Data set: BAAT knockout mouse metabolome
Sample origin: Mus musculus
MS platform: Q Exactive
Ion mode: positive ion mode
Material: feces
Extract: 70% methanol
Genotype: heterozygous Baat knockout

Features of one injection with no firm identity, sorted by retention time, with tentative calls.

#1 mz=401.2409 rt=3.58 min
60.045: 2
60.056: 4
70.065: 100 C4H8N+
71.049: 2
71.069: 1
72.081: 7 C4H10N+
74.060: 3
83.060: 2
84.044: 3
84.081: 4
86.096: 18 C5H12N+
100.075: 2
101.071: 2
110.060: 2
110.071: 4
112.087: 10 C5H10N3+
115.087: 2
120.081: 2
136.075: 1
140.082: 2
145.097: 1
150.055: 2
157.109: 2
159.112: 2
175.119: 2
179.054: 1
183.149: 4
187.108: 2
188.111: 1
215.139: 8 C10H19N2O3+
225.171: 7 C11H21N4O+
229.154: 28 C11H21N2O3+
238.072: 1
271.176: 2
288.204: 5
384.261: 2
ID: Ion C18H33N4O6+, likely [M+H]+ of C18H32N4O6; structure open. (p = 0.85)

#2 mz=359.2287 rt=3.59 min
55.054: 5 C4H7+
56.050: 6 C3H6N+
69.070: 3
70.065: 10 C4H8N+
72.081: 91 C4H10N+
83.060: 72 C4H7N2+
84.044: 78 C4H6NO+
84.081: 5 C5H10N+
86.096: 100 C5H12N+
101.071: 17 C4H9N2O+
113.071: 3
118.086: 56 C5H12NO2+
129.066: 15 C5H9N2O2+
129.102: 5 C6H13N2O+
132.102: 31 C6H14NO2+
138.092: 13 C8H12NO+
141.066: 7 C6H9N2O2+
152.107: 7 C9H14NO+
155.118: 5 C8H15N2O+
169.134: 5 C9H17N2O+
182.129: 27 C9H16N3O+
183.113: 26 C9H15N2O2+
196.145: 42 C10H18N3O+
197.128: 30 C10H17N2O2+
200.140: 13 C9H18N3O2+
210.124: 8 C10H16N3O2+
211.107: 4
214.155: 18 C10H20N3O2+
224.139: 15 C11H18N3O2+
225.123: 8 C11H17N2O3+
228.133: 6
231.170: 4
242.150: 12 C11H20N3O3+
341.218: 60 C16H29N4O4+ loss of H2O
342.201: 5 C16H28N3O5+ loss of NH3
359.229: 5 C16H31N4O5+ (precursor)
ID: Tentatively Gln-Val-Leu, CC(C)CC(NC(=O)C(NC(=O)C(N)CCC(N)=O)C(C)C)C(=O)O or a related isomer (C16H30N4O5, [M+H]+). (p = 0.52).
Ranked candidates for C16H30N4O5 [M+H]+: Gln-Val-Leu, CC(C)CC(NC(=O)C(NC(=O)C(N)CCC(N)=O)C(C)C)C(=O)O (0.26); Gln-Val-Ile, CCC(C)C(NC(=O)C(NC(=O)C(N)CCC(N)=O)C(C)C)C(=O)O (0.07); not listed (0.67)

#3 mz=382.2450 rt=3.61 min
60.045: 1
70.065: 4
72.081: 2
81.044: 2
83.060: 8 C4H7N2+
84.081: 4
86.096: 12 C5H12N+
91.060: 1
93.045: 5 C5H5N2+
95.061: 5 C5H7N2+
100.021: 2
110.071: 100 C5H8N3+
114.066: 3
116.070: 2
120.081: 3
122.071: 1
125.096: 2
134.097: 1
136.076: 4
138.066: 4 C6H8N3O+
160.076: 1
170.912: 1
171.101: 1
173.128: 2
178.134: 13 C10H16N3+
201.124: 1
206.129: 2
223.108: 3
223.155: 18 C11H19N4O+
234.121: 1
245.185: 2
251.150: 32 C12H19N4O2+
269.160: 2
346.225: 1
364.233: 1
382.245: 18 C18H32N5O4+ (precursor)
ID: Tentatively CCC(C)C(N)C(=O)NC(Cc1cnc[nH]1)C(=O)NC(CC(C)C)C(=O)O or a related isomer (C18H31N5O4, [M+H]+). (p = 0.52).
Ranked candidates for C18H31N5O4 [M+H]+: CC(C)CC(N)C(=O)NC(Cc1cnc[nH]1)C(=O)NC(CC(C)C)C(=O)O (0.15); CCC(C)C(NC(=O)C(Cc1cnc[nH]1)NC(=O)C(N)CC(C)C)C(=O)O (0.09); CCC(C)C(N)C(=O)NC(Cc1cnc[nH]1)C(=O)NC(CC(C)C)C(=O)O (0.05); CCC(C)C(N)C(=O)NC(Cc1cnc[nH]1)C(=O)NC(C(=O)O)C(C)CC (0.04); not listed (0.67)

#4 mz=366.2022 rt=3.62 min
58.065: 1
70.065: 4 C4H8N+
72.081: 2
84.081: 2
86.096: 54 C5H12N+
93.070: 2
103.054: 3
110.071: 2
120.081: 100 C8H10N+
136.076: 2
157.134: 4
182.081: 1
185.128: 2
201.123: 1
219.134: 3
233.165: 33 C14H21N2O+
261.159: 13 C15H21N2O2+
348.191: 2
ID: Tentatively Phe-Leu-Ser, CC(C)CC(NC(=O)C(N)Cc1ccccc1)C(=O)NC(CO)C(=O)O or a related isomer (C18H27N3O5, [M+H]+). Likely class: Polypeptides. (p = 0.53).
Ranked candidates for C18H27N3O5 [M+H]+: Phe-Ile-Ser, CCC(C)C(NC(=O)C(N)Cc1ccccc1)C(=O)NC(CO)C(=O)O (0.17); Phe-Leu-Ser, CC(C)CC(NC(=O)C(N)Cc1ccccc1)C(=O)NC(CO)C(=O)O (0.17); Leu-Phe-Ser, CC(C)CC(N)C(=O)NC(Cc1ccccc1)C(=O)NC(CO)C(=O)O (0.03); not listed (0.63)

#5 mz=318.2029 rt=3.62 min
55.054: 4 C4H7+
60.045: 39 C2H6NO+
61.011: 3
69.070: 7 C5H9+
70.065: 17 C4H8N+
71.069: 2
72.081: 69 C4H10N+
73.982: 2
83.086: 2
84.081: 7 C5H10N+
85.028: 6 C4H5O2+
86.096: 100 C5H12N+
87.055: 23 C3H7N2O+
114.066: 13 C4H8N3O+
114.091: 16 C6H12NO+
118.068: 6
118.086: 5 C5H12NO2+
124.113: 2
128.107: 13 C7H14NO+
132.102: 8 C6H14NO2+
159.113: 91 C7H15N2O2+
171.150: 2
173.128: 98 C8H17N2O2+
187.108: 34 C8H15N2O3+
187.144: 2
201.123: 34 C9H17N2O3+
205.118: 2
208.990: 4
224.112: 2
227.001: 3
231.170: 3
ID: Tentatively Ser-Val-Leu, CC(C)CC(NC(=O)C(NC(=O)C(N)CO)C(C)C)C(=O)O or a related isomer (C14H27N3O5, [M+H]+). (p = 0.52).
Ranked candidates for C14H27N3O5 [M+H]+: Ser-Val-Ile, CCC(C)C(NC(=O)C(NC(=O)C(N)CO)C(C)C)C(=O)O (0.20); Ser-Val-Leu, CC(C)CC(NC(=O)C(NC(=O)C(N)CO)C(C)C)C(=O)O (0.15); Ser-Leu-Val, CC(C)CC(NC(=O)C(N)CO)C(=O)NC(C(=O)O)C(C)C (0.07); not listed (0.58)

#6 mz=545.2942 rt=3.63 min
56.050: 2
60.045: 31 C2H6NO+
62.969: 1
70.029: 2
70.065: 100 C4H8N+
72.081: 8 C4H10N+
84.044: 12 C4H6NO+
84.081: 17 C5H10N+
86.096: 27 C5H12N+
87.055: 3
88.039: 2
101.071: 4
102.055: 5 C4H8NO2+
105.066: 31 C3H9N2O2+
110.071: 5 C5H8N3+
116.070: 3
120.081: 2
126.055: 3
129.102: 11 C6H13N2O+
136.076: 3
141.066: 2
143.118: 2
156.078: 2
164.034: 4
171.076: 2
181.061: 9 C8H9N2O3+
199.072: 3
201.123: 2
216.098: 34 C8H14N3O4+
217.118: 62 C9H17N2O4+
229.155: 4 C11H21N2O3+
293.102: 1
329.182: 7 C14H25N4O5+
330.201: 5
ID: Tentative composition C23H41N6O9+. A better scan would help confirm this. (p = 0.67)

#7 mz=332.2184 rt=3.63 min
55.054: 6 C4H7+
56.050: 15 C3H6N+
58.065: 7 C3H8N+
69.070: 7 C5H9+
70.065: 7 C4H8N+
72.081: 37 C4H10N+
74.060: 45 C3H8NO+
79.054: 3
81.070: 4 C6H9+
84.044: 11 C4H6NO+
84.081: 3
86.060: 2
86.096: 70 C5H12N+
93.070: 4 C7H9+
95.086: 3
97.101: 3
101.071: 37 C4H9N2O+
107.085: 2
110.096: 4
116.071: 4 C5H10NO2+
118.086: 2
120.081: 2
121.101: 8 C9H13+
128.107: 11 C7H14NO+
129.102: 6 C6H13N2O+
132.102: 3
139.112: 12 C9H15O+
142.123: 11 C8H16NO+
143.118: 8 C7H15N2O+
173.128: 58 C8H17N2O2+
187.144: 100 C9H19N2O2+
201.123: 29 C9H17N2O3+
203.128: 19 C10H19O4+
215.139: 38 C10H19N2O3+
231.170: 4
259.190: 16 C14H27O4+ loss of CH3N3O
ID: Ion C15H30N3O5+, likely [M+H]+ of C15H29N3O5; structure open. (p = 0.95).
Ranked candidates for C15H29N3O5 [M+H]+: Thr-Val-Leu, CC(C)CC(NC(=O)C(NC(=O)C(N)C(C)O)C(C)C)C(=O)O (0.20); Thr-Val-Ile, CCC(C)C(NC(=O)C(NC(=O)C(N)C(C)O)C(C)C)C(=O)O (0.14); not listed (0.66)

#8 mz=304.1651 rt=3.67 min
55.054: 9 C4H7+
69.033: 1
70.065: 2
72.044: 4 C3H6NO+
72.081: 58 C4H10N+
73.084: 2
86.096: 6 C5H12N+
98.060: 7 C5H8NO+
99.091: 2
100.076: 2
113.060: 5 C6H9O2+
115.054: 3
116.071: 11 C5H10NO2+
117.057: 3
117.070: 2
118.050: 12 C4H8NO3+
118.065: 4 C8H8N+
120.081: 3
127.086: 3
130.065: 25 C9H8N+
132.081: 59 C9H10N+
142.065: 7 C10H8N+
143.073: 2
143.118: 2
144.081: 41 C10H10N+
146.060: 13 C9H8NO+
159.092: 100 C10H11N2+
160.075: 6 C10H10NO+
170.060: 22 C11H8NO+
187.086: 2
188.071: 33 C11H10NO2+
205.097: 22 C11H13N2O2+ loss of C5H9NO
258.161: 2
259.143: 4 C15H19N2O2+ loss of CH3NO
287.139: 62 C16H19N2O3+ loss of NH3
304.165: 17 C16H22N3O3+ (precursor)
ID: Likely tryptophylvaline, CC(C)C(NC(=O)C(N)Cc1c[nH]c2ccccc12)C(=O)O or a close isomer (C16H21N3O3, [M+H]+). (p = 0.73).
Ranked candidates for C16H21N3O3 [M+H]+: tryptophylvaline, CC(C)C(NC(=O)C(N)Cc1c[nH]c2ccccc12)C(=O)O (0.73); not listed (0.27)

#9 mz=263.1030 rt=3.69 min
56.050: 1
70.065: 29 C4H8N+
93.070: 1
103.054: 5 C8H7+
104.053: 2
116.071: 79 C5H10NO2+
120.081: 100 C8H10N+
130.065: 2
157.076: 4
158.060: 1
175.087: 2
ID: Tentative composition C13H15N2O4+. (p = 0.68).
Ranked candidates for C13H14N2O4 [M+H]+: O=C(O)CC1NC(=O)C(Cc2ccccc2)NC1=O (0.07); 6-amino-3-benzyl-1,4-oxazocane-2,5,8-trione, NC1CC(=O)OC(=O)C(Cc2ccccc2)NC1=O (0.04); not listed (0.89)

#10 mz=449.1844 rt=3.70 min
54.034: 1
70.065: 19 C4H8N+
72.081: 4
81.045: 19 C4H5N2+
82.052: 2
83.049: 4
84.044: 1
84.081: 3
86.096: 5 C5H12N+
110.071: 2
115.021: 1
116.071: 1
120.081: 3
122.071: 100 C6H8N3+
123.079: 14 C6H9N3+•
130.065: 1
136.076: 1
139.098: 8 C6H11N4+
148.088: 1
167.016: 3
167.093: 3
169.032: 3
174.102: 1
187.108: 5 C8H15N2O3+
191.053: 1
209.063: 3
218.094: 4
219.124: 1
233.064: 2
235.109: 1
251.074: 8 C13H15O3S+
263.140: 1
417.159: 70 C20H25N4O4S+ loss of CH4O
449.185: 7 C21H29N4O5S+ (precursor)
ID: Tentative composition C21H29N4O5S+. (p = 0.57)

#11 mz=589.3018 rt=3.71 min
55.054: 3
56.050: 4
70.065: 100 C4H8N+
72.081: 41 C4H10N+
74.060: 3
84.044: 6 C4H6NO+
84.081: 12 C5H10N+
86.096: 25 C5H12N+
87.055: 3
88.039: 2
91.066: 2
101.071: 4
102.055: 2
104.053: 3
110.071: 4 C5H8N3+
112.086: 2
118.087: 2
120.081: 3
129.102: 11 C6H13N2O+
136.076: 2
139.087: 2
141.102: 25 C7H13N2O+
150.059: 5
169.097: 25 C8H13N2O2+
171.113: 3
173.128: 2
183.113: 12 C9H15N2O2+
185.129: 2
197.129: 2
201.123: 3
221.096: 5 C16H13O+
240.134: 2
254.149: 5 C12H20N3O3+
318.148: 46 C21H20NO2+
359.119: 2
389.184: 10
ID: Tentative composition C33H41N4O6+. The call may need more than this one scan. (p = 0.78).
Ranked candidates for C33H40N4O6 [M+H]+: CCC1=C(C)C(C=c2[nH]c(=Cc3[nH]c(CC4NC(=O)C(C)=C4CC)c(C)c3CCC(=O)O)c(CCC(=O)O)c2C)=NC1=O (0.30); not listed (0.70)

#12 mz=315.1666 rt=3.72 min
55.054: 5 C4H7+
57.070: 3
67.054: 3
69.070: 15 C5H9+
70.065: 3
72.081: 1
79.054: 5 C6H7+
81.070: 12 C6H9+
83.049: 4 C5H7O+
86.096: 2
93.070: 12 C7H9+
95.085: 7 C7H11+
97.065: 6 C6H9O+
97.101: 8 C7H13+
105.070: 1
107.085: 3
111.117: 3
114.066: 100 C4H8N3O+
119.086: 1
121.101: 24 C9H13+
131.086: 2
138.067: 1
139.112: 25 C9H15O+
149.096: 4 C10H13O+
156.076: 1
157.123: 3
166.061: 4 C7H8N3O2+
167.107: 2
185.116: 3
203.128: 41 C10H19O4+
259.190: 18
297.154: 1
315.166: 12 C13H23N4O5+ (precursor)
ID: Tentative composition C13H23N4O5+. The call may need more than this one scan. (p = 0.71)

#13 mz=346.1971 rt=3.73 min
55.054: 6 C4H7+
56.050: 3
69.070: 3
70.065: 5 C4H8N+
72.081: 55 C4H10N+
73.029: 3
82.065: 3
84.081: 6 C5H10N+
86.096: 100 C5H12N+
88.039: 17 C3H6NO2+
91.059: 2
96.081: 6 C6H10N+
98.024: 5 C4H4NO2+
99.091: 3
100.039: 3
100.076: 3
107.049: 6 C7H7O+
113.107: 3
118.087: 7 C5H12NO2+
127.086: 9 C6H11N2O+
132.102: 5 C6H14NO2+
138.091: 6 C8H12NO+
141.102: 13 C7H13N2O+
142.087: 12 C7H12NO2+
155.118: 3
156.102: 13 C8H14NO2+
167.070: 2
183.113: 6 C9H15N2O2+
184.096: 3
185.165: 3
187.108: 42 C8H15N2O3+
200.140: 4
201.123: 90 C9H17N2O3+
215.102: 17 C9H15N2O4+
229.118: 26 C10H17N2O4+
231.170: 3
ID: Tentatively Asp-Leu-Val, CC(C)CC(NC(=O)C(N)CC(=O)O)C(=O)NC(C(=O)O)C(C)C or a related isomer (C15H27N3O6, [M+H]+). (p = 0.52).
Ranked candidates for C15H27N3O6 [M+H]+: Asp-Leu-Val, CC(C)CC(NC(=O)C(N)CC(=O)O)C(=O)NC(C(=O)O)C(C)C (0.08); Asp-Ile-Val, CCC(C)C(NC(=O)C(N)CC(=O)O)C(=O)NC(C(=O)O)C(C)C (0.07); not listed (0.85)

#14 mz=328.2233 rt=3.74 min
55.054: 1
69.070: 4
70.065: 100 C4H8N+
72.081: 15 C4H10N+
84.081: 3
86.060: 2
86.096: 35 C5H12N+
97.065: 2
98.060: 2
100.076: 4
111.973: 1
114.055: 3
116.071: 18 C5H10NO2+
118.087: 1
167.155: 2
168.137: 1
169.134: 3
183.150: 5 C10H19N2O+
185.129: 1
185.165: 2
196.134: 2
197.128: 3
211.144: 6 C11H19N2O2+
213.123: 1
213.159: 14 C11H21N2O2+
215.139: 30 C10H19N2O3+
229.155: 17 C11H21N2O3+ loss of C5H9NO
311.196: 1
328.223: 16 C16H30N3O4+ (precursor)
ID: Tentatively Leu-Val-Pro, CC(C)CC(N)C(=O)NC(C(=O)N1CCCC1C(=O)O)C(C)C or a related isomer (C16H29N3O4, [M+H]+). Likely class: Carboxylic acids and derivatives. (p = 0.52).
Ranked candidates for C16H29N3O4 [M+H]+: Ile-Val-Pro, CCC(C)C(N)C(=O)NC(C(=O)N1CCCC1C(=O)O)C(C)C (0.14); Leu-Val-Pro, CC(C)CC(N)C(=O)NC(C(=O)N1CCCC1C(=O)O)C(C)C (0.06); Val-Ile-Pro, CCC(C)C(NC(=O)C(N)C(C)C)C(=O)N1CCCC1C(=O)O (0.06); not listed (0.74)

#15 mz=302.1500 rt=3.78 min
55.018: 2
55.054: 4
70.065: 33 C4H8N+
72.081: 35 C4H10N+
86.096: 24 C5H12N+
114.055: 23 C5H8NO2+
115.054: 2
116.071: 18 C5H10NO2+
117.057: 3
118.065: 1
118.086: 1
125.071: 5 C6H9N2O+
130.065: 18 C9H8N+
132.081: 48 C9H10N+
132.102: 7 C6H14NO2+
142.065: 6 C10H8N+
143.118: 11 C7H15N2O+
144.081: 15 C10H10N+
157.133: 8
159.092: 100 C10H11N2+
160.076: 6 C10H10NO+
170.060: 23 C11H8NO+
171.077: 4 C7H11N2O3+
171.113: 11 C8H15N2O2+
172.076: 4
185.128: 5
188.071: 1
203.139: 5
250.987: 2
257.128: 4
285.123: 52 C16H17N2O3+ loss of NH3
302.150: 10 C16H20N3O3+ (precursor)
ID: Likely trp-pro, NC(Cc1c[nH]c2ccccc12)C(=O)N1CCCC1C(=O)O or a close isomer (C16H19N3O3, [M+H]+). (p = 0.80).
Ranked candidates for C16H19N3O3 [M+H]+: trp-pro, NC(Cc1c[nH]c2ccccc12)C(=O)N1CCCC1C(=O)O (0.80); not listed (0.20)

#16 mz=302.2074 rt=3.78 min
55.018: 1
55.054: 3
70.065: 34 C4H8N+
72.081: 33 C4H10N+
86.096: 21 C5H12N+
114.055: 22 C5H8NO2+
115.054: 2
116.071: 21 C5H10NO2+
117.057: 3
125.071: 5 C6H9N2O+
130.065: 17 C9H8N+
132.081: 46 C9H10N+
132.102: 5 C6H14NO2+
142.065: 5 C10H8N+
143.118: 11 C7H15N2O+
144.081: 14 C10H10N+
157.133: 8 C8H17N2O+
159.092: 100 C10H11N2+
160.076: 5 C10H10NO+
170.060: 24
171.077: 5 C7H11N2O3+
171.113: 10 C8H15N2O2+
172.076: 4
185.129: 3
188.071: 1
203.139: 5 C9H19N2O3+ loss of C5H9NO
250.987: 1
257.128: 4
285.123: 54
302.207: 1 C14H28N3O4+ (precursor)
ID: Ion C14H28N3O4+, likely [M+H]+ of C14H27N3O4; structure open. (p = 0.87)
